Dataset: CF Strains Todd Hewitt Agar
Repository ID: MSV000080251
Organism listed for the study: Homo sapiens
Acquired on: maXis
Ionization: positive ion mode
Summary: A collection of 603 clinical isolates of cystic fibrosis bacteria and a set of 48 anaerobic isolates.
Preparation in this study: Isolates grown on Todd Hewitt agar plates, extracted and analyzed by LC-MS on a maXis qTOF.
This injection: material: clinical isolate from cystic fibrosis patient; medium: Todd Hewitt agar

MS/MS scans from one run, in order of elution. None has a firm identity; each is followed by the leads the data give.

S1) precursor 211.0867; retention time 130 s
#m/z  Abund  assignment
77.0485  1569
83.0611  1548
103.0526  1444  C8H7+
105.0378  1381
117.0600  1360
167.9157  1653
168.0691  10000
174.9849  1381
181.0755  2051  C12H9N2+
183.0916  4414  C12H11N2+
192.0679  1381
196.0629  1381
196.0973  1758
211.0876  2489  C13H11N2O+ (precursor)
Result: [M+H]+ of C13H10N2O; best candidate, uncertain: Pyocyanin, C[n+]1c2ccccc2nc2c([O-])cccc21.
Possible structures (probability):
Pyocyanin, C[n+]1c2ccccc2nc2c([O-])cccc21 as [M+H]+ (0.57)
1-Methoxyphenazine, COc1cccc2nc3ccccc3nc12 as [M+H]+ (0.07)
C[n+]1c2ccccc2nc2cc(O)ccc21 as [M]+ (0.07)
not listed (0.29)

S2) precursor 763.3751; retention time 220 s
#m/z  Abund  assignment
86.0972  1647  C5H12N+
127.0508  1389
147.0830  1548
199.1491  1370  C15H19+
217.1036  1389
244.1266  1409
263.1389  1389
324.1034  1389
461.2674  1567
508.1051  1469  C21H19N5NaO9+
518.2238  1508
528.2001  1409
617.3425  1627
763.3786  10000  C36H52N8NaO9+ (precursor)
Result: Likely formula C36H52N8O9 ([M+Na]+, ion C36H52N8NaO9+). Another ion of the same compound would help confirm this.

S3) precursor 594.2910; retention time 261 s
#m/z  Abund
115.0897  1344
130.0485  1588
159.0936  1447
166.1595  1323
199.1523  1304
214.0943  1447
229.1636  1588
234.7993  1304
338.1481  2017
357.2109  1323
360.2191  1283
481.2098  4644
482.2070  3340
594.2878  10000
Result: Low-mass fragments fit 166.1595 C11H20N+.

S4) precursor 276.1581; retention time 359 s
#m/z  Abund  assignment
104.0473  1744
130.0630  1260
131.0818  1115
146.0605  1340  C9H8NO+
147.0675  2327
159.0654  4167
162.0562  1599
172.0747  1615  C11H10NO+
175.0618  10000
176.0669  3101
188.0735  2117
202.0844  1729  C12H12NO2+
274.1730  1632
276.1570  1389  C16H22NO3+ (precursor)
Result: Ion formula probably C16H22NO3+.

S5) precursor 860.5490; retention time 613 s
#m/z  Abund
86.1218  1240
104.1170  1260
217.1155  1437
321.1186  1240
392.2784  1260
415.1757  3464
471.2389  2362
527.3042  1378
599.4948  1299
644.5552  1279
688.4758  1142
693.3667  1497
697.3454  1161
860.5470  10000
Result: Low-mass fragments fit 104.1170 C4H14N3+.
